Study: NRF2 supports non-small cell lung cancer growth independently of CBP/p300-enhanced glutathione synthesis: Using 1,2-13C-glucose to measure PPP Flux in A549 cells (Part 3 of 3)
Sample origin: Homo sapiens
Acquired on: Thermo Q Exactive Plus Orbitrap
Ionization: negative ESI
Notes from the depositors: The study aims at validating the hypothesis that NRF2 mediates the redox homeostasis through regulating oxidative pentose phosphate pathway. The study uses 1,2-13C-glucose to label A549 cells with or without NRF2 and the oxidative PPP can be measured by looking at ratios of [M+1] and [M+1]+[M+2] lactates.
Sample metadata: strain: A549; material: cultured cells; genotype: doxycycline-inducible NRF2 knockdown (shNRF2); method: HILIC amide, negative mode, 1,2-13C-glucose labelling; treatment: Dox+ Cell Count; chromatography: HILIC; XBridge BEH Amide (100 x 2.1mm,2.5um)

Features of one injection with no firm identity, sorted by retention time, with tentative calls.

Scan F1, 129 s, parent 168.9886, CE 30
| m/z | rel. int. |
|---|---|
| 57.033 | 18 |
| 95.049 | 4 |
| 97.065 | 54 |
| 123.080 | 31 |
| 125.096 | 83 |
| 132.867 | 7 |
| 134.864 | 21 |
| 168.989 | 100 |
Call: Likely inorganic or metal-containing ion. This scan alone may not settle the call. Confidence 0.78.

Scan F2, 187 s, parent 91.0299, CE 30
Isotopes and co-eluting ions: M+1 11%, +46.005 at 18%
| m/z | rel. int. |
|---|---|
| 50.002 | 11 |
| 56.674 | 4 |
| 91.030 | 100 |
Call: Ion C5H3N2-, likely [M-H]- of C5H4N2; structure open. This scan alone may not settle the call. Confidence 0.82.
Fragment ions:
  91.030: C5H3N2- precursor
  50.002: C3N- (loss of C2H3N)
Candidates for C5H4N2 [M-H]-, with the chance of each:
  Pyrrole-2-carbonitrile, N#Cc1ccc[nH]1: 11%
  1H-pyrrole-3-carbonitrile, N#Cc1cc[nH]c1: 3%
  something else: 86%

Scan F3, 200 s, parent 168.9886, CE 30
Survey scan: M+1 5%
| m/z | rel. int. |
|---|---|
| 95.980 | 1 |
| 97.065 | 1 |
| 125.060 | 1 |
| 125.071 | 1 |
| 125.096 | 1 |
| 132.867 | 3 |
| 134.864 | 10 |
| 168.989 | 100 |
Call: Likely inorganic or metal-containing ion. Confidence 0.80.
